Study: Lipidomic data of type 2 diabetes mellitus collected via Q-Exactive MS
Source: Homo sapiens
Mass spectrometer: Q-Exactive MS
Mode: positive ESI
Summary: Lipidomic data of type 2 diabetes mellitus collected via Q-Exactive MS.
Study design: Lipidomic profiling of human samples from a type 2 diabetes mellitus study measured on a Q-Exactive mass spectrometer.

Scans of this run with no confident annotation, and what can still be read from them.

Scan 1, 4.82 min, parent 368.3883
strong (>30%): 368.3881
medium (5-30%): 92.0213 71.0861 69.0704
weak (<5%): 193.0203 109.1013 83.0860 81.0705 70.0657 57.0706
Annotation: Best ion formula, uncertain: C24H50NO+.
Annotated peaks: 57.0706: C4H9+; 69.0704: C5H9+; 70.0657: C4H8N+; 71.0861: C5H11+; 81.0705: C6H9+; 83.0860: C6H11+; 109.1013: C8H13+; 368.3881: precursor

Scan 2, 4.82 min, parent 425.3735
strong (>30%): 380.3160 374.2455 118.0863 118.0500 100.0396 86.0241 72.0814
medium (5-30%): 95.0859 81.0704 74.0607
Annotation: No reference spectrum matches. Ranked ion formulas (unconfirmed): C25H49N2O3+ (76% of fragment height). The first would be C25H48N2O3 as [M+H]+. Under C25H49N2O3+: peaks explained: 380.3160 C23H42NO3+, 118.0863 C5H12NO2+, 118.0500 C4H8NO3+, 100.0396 C4H6NO2+, 95.0859 C7H11+, 86.0241 C3H4NO2+, 81.0704 C6H9+, 74.0607 C3H8NO+, 72.0814 C4H10N+. Losses from the precursor: C2H7N to 380.3160.

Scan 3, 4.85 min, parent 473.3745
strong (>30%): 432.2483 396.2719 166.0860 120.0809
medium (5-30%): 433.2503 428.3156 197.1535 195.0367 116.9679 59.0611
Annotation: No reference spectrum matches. No formula scored well. Small ions: 120.0809 C8H10N+.

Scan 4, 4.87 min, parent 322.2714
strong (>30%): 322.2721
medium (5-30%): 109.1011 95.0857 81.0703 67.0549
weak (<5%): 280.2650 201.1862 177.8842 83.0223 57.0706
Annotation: Likely Palmitoylethanolamide, CCCCCCCCCCCCCCCC(=O)NCCO or a close isomer (C18H37NO2, [M+Na]+). Class: Organonitrogen compounds. Another ion of the same compound would help confirm this.
Annotated peaks: 57.0706: C4H9+; 67.0549: C5H7+; 81.0703: C6H9+; 95.0857: C7H11+; 109.1011: C8H13+; 201.1862: C12H25O2+; 280.2650: C18H34NO+; 322.2721: precursor

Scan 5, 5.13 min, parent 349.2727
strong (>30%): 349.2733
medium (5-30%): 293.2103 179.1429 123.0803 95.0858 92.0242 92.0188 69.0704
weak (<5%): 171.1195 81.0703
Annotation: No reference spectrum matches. No formula scored well. Losses from the precursor: C4H8 to 293.2103. Small ions: 123.0803 C8H11O+, 95.0858 C7H11+, 92.0242 C4H2N3+, 81.0703 C6H9+, 69.0704 C5H9+.

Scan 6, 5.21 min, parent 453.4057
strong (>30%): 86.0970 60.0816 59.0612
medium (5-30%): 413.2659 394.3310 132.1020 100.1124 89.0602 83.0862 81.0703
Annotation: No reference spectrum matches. No formula scored well. Small ions: 132.1020 C6H14NO2+, 100.1124 C6H14N+, 89.0602 C4H9O2+, 86.0970 C5H12N+, 83.0862 C6H11+, 81.0703 C6H9+.

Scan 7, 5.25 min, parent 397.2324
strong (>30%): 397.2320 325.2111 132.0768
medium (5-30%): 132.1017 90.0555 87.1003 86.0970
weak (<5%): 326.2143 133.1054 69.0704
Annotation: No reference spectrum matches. No formula scored well. Small ions: 90.0555 C3H8NO2+, 86.0970 C5H12N+, 69.0704 C5H9+.

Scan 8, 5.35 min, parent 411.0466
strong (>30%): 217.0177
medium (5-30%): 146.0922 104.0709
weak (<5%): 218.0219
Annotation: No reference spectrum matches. Ranked ion formulas (unconfirmed): C11H17N4O9P2+ (76% of fragment height). Small ions: 104.0709 C4H10NO2+.

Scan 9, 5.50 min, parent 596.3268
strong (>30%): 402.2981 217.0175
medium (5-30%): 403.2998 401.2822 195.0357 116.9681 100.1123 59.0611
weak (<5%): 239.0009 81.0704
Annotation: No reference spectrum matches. No formula scored well. Small ions: 100.1123 C6H14N+, 59.0611 C2H7N2+.

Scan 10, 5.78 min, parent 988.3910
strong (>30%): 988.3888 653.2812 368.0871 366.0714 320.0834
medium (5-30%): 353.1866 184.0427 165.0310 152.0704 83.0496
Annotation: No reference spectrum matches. No formula scored well. Small ions: 83.0496 C5H7O+.

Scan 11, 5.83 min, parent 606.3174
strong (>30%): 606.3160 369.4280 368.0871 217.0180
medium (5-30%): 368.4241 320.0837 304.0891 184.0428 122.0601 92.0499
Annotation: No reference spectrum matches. No formula scored well. Small ions: 122.0601 C7H8NO+, 92.0499 C6H6N+.

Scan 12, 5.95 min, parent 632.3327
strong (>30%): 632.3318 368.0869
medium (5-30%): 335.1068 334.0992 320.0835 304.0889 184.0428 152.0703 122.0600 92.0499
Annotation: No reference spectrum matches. No formula scored well. Small ions: 122.0600 C7H8NO+, 92.0499 C6H6N+.

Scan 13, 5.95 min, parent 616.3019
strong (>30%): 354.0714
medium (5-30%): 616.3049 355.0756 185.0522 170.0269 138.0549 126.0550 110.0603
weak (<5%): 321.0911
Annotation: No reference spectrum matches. No formula scored well. Small ions: 138.0549 C7H8NO2+, 126.0550 C6H8NO2+, 110.0603 C6H8NO+.

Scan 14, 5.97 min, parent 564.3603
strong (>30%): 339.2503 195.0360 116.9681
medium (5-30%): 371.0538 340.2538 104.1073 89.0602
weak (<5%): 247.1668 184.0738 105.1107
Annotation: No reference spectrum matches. No formula scored well. Small ions: 104.1073 C5H14NO+, 89.0602 C4H9O2+.

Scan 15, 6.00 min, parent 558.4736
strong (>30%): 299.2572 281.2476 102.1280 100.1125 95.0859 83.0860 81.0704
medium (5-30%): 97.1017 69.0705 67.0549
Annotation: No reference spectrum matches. No formula scored well. Small ions: 102.1280 C6H16N+, 100.1125 C6H14N+, 97.1017 C7H13+, 95.0859 C7H11+, 83.0860 C6H11+, 81.0704 C6H9+, 69.0705 C5H9+, 67.0549 C5H7+.

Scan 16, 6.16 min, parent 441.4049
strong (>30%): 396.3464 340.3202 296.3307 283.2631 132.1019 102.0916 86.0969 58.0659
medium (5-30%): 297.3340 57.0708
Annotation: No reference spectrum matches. No formula scored well. Small ions: 132.1019 C6H14NO2+, 102.0916 C5H12NO+, 86.0969 C5H12N+.

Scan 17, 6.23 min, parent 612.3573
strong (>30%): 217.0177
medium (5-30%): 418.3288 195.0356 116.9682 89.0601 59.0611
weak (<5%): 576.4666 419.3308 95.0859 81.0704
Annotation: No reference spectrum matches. Ranked ion formulas (unconfirmed): C32H54NO8S+ (73% of fragment height). Small ions: 89.0601 C4H9O2+.

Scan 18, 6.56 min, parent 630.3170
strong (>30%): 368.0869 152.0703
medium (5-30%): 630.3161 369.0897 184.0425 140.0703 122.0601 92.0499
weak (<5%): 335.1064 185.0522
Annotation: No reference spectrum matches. No formula scored well. Small ions: 122.0601 C7H8NO+, 92.0499 C6H6N+.

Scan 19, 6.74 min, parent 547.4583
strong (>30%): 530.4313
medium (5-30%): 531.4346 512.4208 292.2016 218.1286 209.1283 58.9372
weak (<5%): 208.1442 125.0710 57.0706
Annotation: Likely formula C32H55N3O3 ([M+NH4]+, ion C32H59N4O3+).

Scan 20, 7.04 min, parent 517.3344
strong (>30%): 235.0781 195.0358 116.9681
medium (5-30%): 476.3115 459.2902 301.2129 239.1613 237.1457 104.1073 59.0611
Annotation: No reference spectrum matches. No formula scored well. Small ions: 104.1073 C5H14NO+, 59.0611 C2H7N2+.

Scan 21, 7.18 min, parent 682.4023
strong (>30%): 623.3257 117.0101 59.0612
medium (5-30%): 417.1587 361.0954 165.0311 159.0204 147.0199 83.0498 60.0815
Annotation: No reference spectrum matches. No formula scored well. Small ions: 83.0498 C5H7O+, 60.0815 C3H10N+.

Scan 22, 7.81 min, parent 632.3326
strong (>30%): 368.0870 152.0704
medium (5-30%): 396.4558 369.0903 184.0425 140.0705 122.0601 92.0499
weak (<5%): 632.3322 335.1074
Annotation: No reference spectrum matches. No formula scored well. Small ions: 122.0601 C7H8NO+, 92.0499 C6H6N+.

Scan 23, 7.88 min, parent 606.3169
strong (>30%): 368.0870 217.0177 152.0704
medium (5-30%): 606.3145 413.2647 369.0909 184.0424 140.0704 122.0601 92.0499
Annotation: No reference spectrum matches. No formula scored well. Small ions: 122.0601 C7H8NO+, 92.0499 C6H6N+.

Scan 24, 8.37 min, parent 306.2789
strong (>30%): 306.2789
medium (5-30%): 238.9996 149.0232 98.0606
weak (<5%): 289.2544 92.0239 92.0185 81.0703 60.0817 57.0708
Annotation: Best ion formula, uncertain: C20H36NO+. The call may need more than this one scan.

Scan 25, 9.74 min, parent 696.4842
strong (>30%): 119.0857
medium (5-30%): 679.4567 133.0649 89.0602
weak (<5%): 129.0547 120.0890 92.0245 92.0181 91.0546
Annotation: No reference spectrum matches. Ranked ion formulas (unconfirmed): C42H66NO7+ (73% of fragment height). Small ions: 119.0857 C9H11+, 89.0602 C4H9O2+.

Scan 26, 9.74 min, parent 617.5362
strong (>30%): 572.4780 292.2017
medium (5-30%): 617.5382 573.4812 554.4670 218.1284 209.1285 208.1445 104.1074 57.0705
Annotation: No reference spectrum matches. No formula scored well. Small ions: 104.1074 C5H14NO+, 57.0705 C4H9+.

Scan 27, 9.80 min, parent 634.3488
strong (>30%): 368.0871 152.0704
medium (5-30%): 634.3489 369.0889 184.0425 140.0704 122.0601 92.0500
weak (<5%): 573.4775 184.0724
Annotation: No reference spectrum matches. No formula scored well. Small ions: 122.0601 C7H8NO+, 92.0500 C6H6N+.

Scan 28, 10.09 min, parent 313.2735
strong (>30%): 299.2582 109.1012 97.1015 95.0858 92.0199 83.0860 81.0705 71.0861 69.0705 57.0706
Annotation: Likely formula C19H36O3 ([M+H]+, ion C19H37O3+).
Annotated peaks: 57.0706: C4H9+; 69.0705: C5H9+; 71.0861: C5H11+; 81.0705: C6H9+; 83.0860: C6H11+; 95.0858: C7H11+; 97.1015: C7H13+; 109.1012: C8H13+; 299.2582: C18H35O3+

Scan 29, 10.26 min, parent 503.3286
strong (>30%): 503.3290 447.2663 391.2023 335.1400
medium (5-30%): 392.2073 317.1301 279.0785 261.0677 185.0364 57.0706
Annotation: Likely formula C30H47O4P ([M+H]+, ion C30H48O4P+).
Structure candidates for C30H47O4P [M+H]+, most likely first: bis(2,4-ditert-butylphenyl) ethyl phosphate, CCOP(=O)(Oc1ccc(C(C)(C)C)cc1C(C)(C)C)Oc1ccc(C(C)(C)C)cc1C(C)(C)C (6%); CC(C)(C)c1cc(CP(=O)(O)Cc2cc(C(C)(C)C)c(O)c(C(C)(C)C)c2)cc(C(C)(C)C)c1O (4%); bis(2,4-ditert-butylphenyl) 2-hydroxyethyl phosphite, CC(C)(C)c1ccc(OP(OCCO)Oc2ccc(C(C)(C)C)cc2C(C)(C)C)c(C(C)(C)C)c1 (4%); none of these (86%)
Annotated peaks: 57.0706: C4H9+; 185.0364: C8H10O3P+; 261.0677: C14H14O3P+; 279.0785: C14H16O4P+; 317.1301: C18H22O3P+; 447.2663: C26H40O4P+; 503.3290: precursor

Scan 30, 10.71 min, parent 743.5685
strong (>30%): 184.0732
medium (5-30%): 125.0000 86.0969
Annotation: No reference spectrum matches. Ranked ion formulas (unconfirmed): C41H80N2O7P+ (70% of fragment height). Small ions: 86.0969 C5H12N+.

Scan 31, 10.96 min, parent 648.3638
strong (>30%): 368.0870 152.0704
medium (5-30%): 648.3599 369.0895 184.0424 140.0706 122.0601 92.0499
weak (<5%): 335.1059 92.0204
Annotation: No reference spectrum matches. No formula scored well. Small ions: 140.0706 C7H10NO2+, 122.0601 C7H8NO+, 92.0499 C6H6N+.

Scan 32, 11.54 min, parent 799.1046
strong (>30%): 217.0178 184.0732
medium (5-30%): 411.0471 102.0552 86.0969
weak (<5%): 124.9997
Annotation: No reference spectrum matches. No formula scored well. Small ions: 102.0552 C4H8NO2+, 86.0969 C5H12N+.

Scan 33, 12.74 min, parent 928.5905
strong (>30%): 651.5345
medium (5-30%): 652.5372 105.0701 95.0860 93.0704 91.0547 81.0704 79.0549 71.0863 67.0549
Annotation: Best ion formula, uncertain: C49H87NO13P+.
Annotated peaks: 67.0549: C5H7+; 71.0863: C5H11+; 79.0549: C6H7+; 81.0704: C6H9+; 91.0547: C7H7+; 93.0704: C7H9+; 95.0860: C7H11+; 105.0701: C8H9+

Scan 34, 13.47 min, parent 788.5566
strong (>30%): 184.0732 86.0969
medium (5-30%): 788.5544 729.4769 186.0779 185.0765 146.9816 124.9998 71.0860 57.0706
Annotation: Best ion formula, uncertain: C44H80NNaO7P+.
Annotated peaks: 57.0706: C4H9+; 71.0860: C5H11+; 86.0969: C5H12N+; 146.9816: C2H5NaO4P+; 788.5544: precursor
